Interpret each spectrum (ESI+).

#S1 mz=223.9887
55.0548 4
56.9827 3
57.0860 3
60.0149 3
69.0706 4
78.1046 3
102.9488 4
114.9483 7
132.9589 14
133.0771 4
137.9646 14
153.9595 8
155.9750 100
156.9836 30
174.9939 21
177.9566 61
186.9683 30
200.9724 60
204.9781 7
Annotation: Likely inorganic or metal-containing ion. Confidence 0.80. tR 7.8 min.

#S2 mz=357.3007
55.0548 18 C4H7+
57.0340 11 C3H5O+
57.0704 36 C4H9+
67.0547 33 C5H7+
69.0703 58 C5H9+
71.0859 28 C5H11+
79.0545 15 C6H7+
81.0702 64 C6H9+
83.0858 63 C6H11+
85.1014 18 C6H13+
93.0700 37 C7H9+
95.0857 77 C7H11+
97.0650 23 C6H9O+
97.1014 44 C7H13+
107.0857 37 C8H11+
109.1014 42 C8H13+
111.0808 12 C7H11O+
111.1170 16 C8H15+
121.1014 100 C9H13+
123.1168 25 C9H15+
135.1170 77 C10H15+
149.1331 37 C11H17+
163.1485 17 C12H19+
184.0737 12
247.2423 70 C18H31+
265.2525 58 C18H33O+ (C3H8O3 lost)
339.2906 51 C21H39O3+ (H2O lost)
357.3012 11 C21H41O4+ (precursor)
Annotation: A weak lead: MG 18:1, C21H40O4, [M+H]+. Confidence 0.51. tR 7.8 min.

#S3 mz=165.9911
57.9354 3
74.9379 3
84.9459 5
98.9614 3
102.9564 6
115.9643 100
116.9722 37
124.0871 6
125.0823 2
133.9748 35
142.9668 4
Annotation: Likely inorganic or metal-containing ion. Confidence 0.80. tR 7.8 min.

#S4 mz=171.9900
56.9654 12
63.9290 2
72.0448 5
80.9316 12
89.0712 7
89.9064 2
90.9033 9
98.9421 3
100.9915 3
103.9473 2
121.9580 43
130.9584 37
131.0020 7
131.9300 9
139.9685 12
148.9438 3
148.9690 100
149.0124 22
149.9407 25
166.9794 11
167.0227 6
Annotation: Likely inorganic or metal-containing ion. Confidence 0.80. tR 7.8 min.

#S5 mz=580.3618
55.0548 9 C4H7+
57.0340 5 C3H5O+
57.0705 10 C4H9+
60.0449 20 C2H6NO+
67.0547 13 C5H7+
69.0703 20 C5H9+
71.0860 7 C5H11+
81.0702 22 C6H9+
83.0858 20 C6H11+
88.0395 100 C3H6NO2+
95.0856 23 C7H11+
97.1015 17 C7H13+
98.9844 24 H4O4P+
104.1072 4 C5H14NO+
106.0500 63 C3H8NO3+
107.0856 4 C8H11+
109.1014 14 C8H13+
111.1171 6 C8H15+
121.1012 6 C9H13+
123.1173 7 C9H15+
135.1172 5 C10H15+
155.0107 54 C3H8O5P+
173.0213 13 C3H10O6P+
321.3154 19 C22H41O+
395.3528 88 C25H47O3+
396.3567 10
408.3477 13 C25H46NO3+
447.3467 5
Annotation: A weak lead: LPS 22:1, C28H54NO9P, [M+H]+. Confidence 0.57. tR 7.8 min.

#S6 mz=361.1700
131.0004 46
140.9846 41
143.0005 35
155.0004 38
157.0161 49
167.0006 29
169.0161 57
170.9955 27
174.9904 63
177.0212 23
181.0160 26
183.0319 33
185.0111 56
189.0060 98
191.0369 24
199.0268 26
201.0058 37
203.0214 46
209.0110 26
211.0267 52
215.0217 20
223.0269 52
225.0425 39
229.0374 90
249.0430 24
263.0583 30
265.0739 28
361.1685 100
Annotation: Reads as nickel adduct ion (NiC17H35O2S+). Confidence 0.69. tR 7.8 min.

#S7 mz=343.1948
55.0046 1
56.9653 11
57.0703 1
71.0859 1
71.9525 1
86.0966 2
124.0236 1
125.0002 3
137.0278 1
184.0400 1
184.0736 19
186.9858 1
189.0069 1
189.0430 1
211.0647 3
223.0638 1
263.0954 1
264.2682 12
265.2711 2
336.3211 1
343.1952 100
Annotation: Low-mass fragments fit 86.0966 C5H12N+, 57.0703 C4H9+. tR 7.8 min.

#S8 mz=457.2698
60.0815 10
85.0286 100 C4H5O2+
86.0320 7
134.9823 3
191.0083 9 C4H9NaO5P+
330.1656 6
363.2866 3
376.1677 2
457.2704 46 C22H43NaO6P+ (precursor)
Annotation: Best ion formula, uncertain: C22H43NaO6P+. Confidence 0.53. tR 7.9 min.
Ranked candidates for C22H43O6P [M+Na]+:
- CCCCCCCCCCCCCCCCCC(=O)OCC1COP(=O)(OC)O1 (in silico): 10%
- something else: 90%

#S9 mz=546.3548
54.0650 4
86.0968 7 C5H12N+
104.1073 100 C5H14NO+
146.9823 12 C2H5NaO4P+
182.7885 5
281.9593 7
357.2273 5
487.2823 32 C23H45NaO7P+ (C3H9N lost)
Annotation: A weak lead: LPC 18:0, C26H54NO7P, [M+Na]+. Confidence 0.61. tR 7.9 min.

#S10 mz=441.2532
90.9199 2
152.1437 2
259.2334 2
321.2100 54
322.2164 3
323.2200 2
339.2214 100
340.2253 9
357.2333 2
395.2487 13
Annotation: Losses from the precursor: CH2O2 to 395.2487. Ranked ion formulas (unconfirmed): C21H37N4O4S+ (89% of fragment height). tR 7.9 min.

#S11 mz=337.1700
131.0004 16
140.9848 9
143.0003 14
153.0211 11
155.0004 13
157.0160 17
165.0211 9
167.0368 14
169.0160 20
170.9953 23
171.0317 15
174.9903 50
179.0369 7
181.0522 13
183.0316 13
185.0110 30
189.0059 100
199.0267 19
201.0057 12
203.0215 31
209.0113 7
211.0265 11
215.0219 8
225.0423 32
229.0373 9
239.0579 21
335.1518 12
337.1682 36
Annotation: Reads as nickel adduct ion (NiC15H35O2S+). Confidence 0.66. tR 7.9 min.

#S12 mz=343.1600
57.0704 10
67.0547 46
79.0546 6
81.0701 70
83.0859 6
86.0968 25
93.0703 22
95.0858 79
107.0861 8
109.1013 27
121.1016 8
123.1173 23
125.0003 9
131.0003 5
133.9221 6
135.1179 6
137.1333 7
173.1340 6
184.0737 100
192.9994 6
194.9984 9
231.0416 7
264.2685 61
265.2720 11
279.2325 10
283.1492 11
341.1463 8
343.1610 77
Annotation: Low-mass fragments fit 137.1333 C10H17+, 123.1173 C9H15+, 121.1016 C9H13+, 109.1013 C8H13+, 107.0861 C8H11+, 95.0858 C7H11+, 93.0703 C7H9+, 86.0968 C5H12N+, 83.0859 C6H11+, 81.0701 C6H9+, 79.0546 C6H7+, 67.0547 C5H7+, 57.0704 C4H9+. tR 7.9 min.

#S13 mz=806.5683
60.0812 3
67.0546 4 C5H7+
69.0703 3
81.0701 4 C6H9+
86.0967 29 C5H12N+
95.0858 3
125.0001 5
146.9820 37 C2H5NaO4P+
184.0737 100
623.4984 5
Annotation: Best ion formula, uncertain: C44H82NNaO8P+. Confidence 0.60. tR 7.9 min.

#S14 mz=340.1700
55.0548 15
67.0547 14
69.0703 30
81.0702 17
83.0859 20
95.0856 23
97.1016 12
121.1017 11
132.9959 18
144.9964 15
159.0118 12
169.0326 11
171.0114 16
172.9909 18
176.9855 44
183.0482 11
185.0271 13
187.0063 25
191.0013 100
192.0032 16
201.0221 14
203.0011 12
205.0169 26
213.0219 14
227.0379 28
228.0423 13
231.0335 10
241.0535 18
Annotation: Low-mass fragments fit 121.1017 C9H13+, 97.1016 C7H13+, 95.0856 C7H11+, 83.0859 C6H11+, 81.0702 C6H9+, 69.0703 C5H9+, 67.0547 C5H7+, 55.0548 C4H7+. tR 7.9 min.

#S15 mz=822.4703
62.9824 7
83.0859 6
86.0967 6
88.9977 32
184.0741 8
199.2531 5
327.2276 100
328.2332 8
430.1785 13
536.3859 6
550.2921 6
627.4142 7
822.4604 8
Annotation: Low-mass fragments fit 86.0967 C5H12N+, 83.0859 C6H11+. tR 7.9 min.

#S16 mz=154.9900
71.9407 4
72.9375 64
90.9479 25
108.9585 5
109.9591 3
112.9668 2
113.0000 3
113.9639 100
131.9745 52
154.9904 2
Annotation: Likely inorganic or metal-containing ion. Confidence 0.80. tR 7.9 min.

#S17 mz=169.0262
57.0341 7 C3H5O+
86.9415 3
104.9521 3
113.0000 100 CH6O4P+ (C3H4O lost)
117.9597 45
118.9602 5
118.9676 17
119.9574 12
120.9649 5
135.9704 15
136.9706 2
137.9677 3
169.0264 22 C4H10O5P+ (precursor)
Annotation: Ion C4H10O5P+, likely [M+H]+ of C4H9O5P; structure open. Class: Organic phosphoric acids and derivatives. A better scan would help confirm this. Confidence 0.84. tR 7.9 min.
Ranked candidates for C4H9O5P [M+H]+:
- methyl oxiran-2-ylmethyl hydrogen phosphate, COP(=O)(O)OCC1CO1: 12%
- COP1(=O)OCC(O)CO1: 3%
- something else: 85%

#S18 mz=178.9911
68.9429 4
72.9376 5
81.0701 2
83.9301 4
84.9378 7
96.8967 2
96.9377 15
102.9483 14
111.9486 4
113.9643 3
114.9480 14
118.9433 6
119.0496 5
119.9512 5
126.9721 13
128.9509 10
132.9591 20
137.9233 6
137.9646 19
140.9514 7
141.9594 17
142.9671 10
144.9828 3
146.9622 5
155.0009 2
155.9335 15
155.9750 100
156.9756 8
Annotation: Likely inorganic or metal-containing ion. Confidence 0.80. tR 7.9 min.

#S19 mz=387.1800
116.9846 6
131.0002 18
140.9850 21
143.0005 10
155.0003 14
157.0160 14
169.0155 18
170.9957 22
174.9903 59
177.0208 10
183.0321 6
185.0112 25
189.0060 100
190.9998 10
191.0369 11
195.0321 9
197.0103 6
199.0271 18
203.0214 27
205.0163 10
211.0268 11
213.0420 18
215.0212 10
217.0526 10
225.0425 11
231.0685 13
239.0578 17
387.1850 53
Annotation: Likely metal adduct ion. Confidence 0.83. tR 8.0 min.

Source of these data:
Source: Mus musculus
Acquired on: Q Exactive
Extract: methanol-water (1:1)
Method: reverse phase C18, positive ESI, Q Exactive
Material: colon
Data set: ABX 3D Mouse Plates 1-16
Tags: 3DMouse
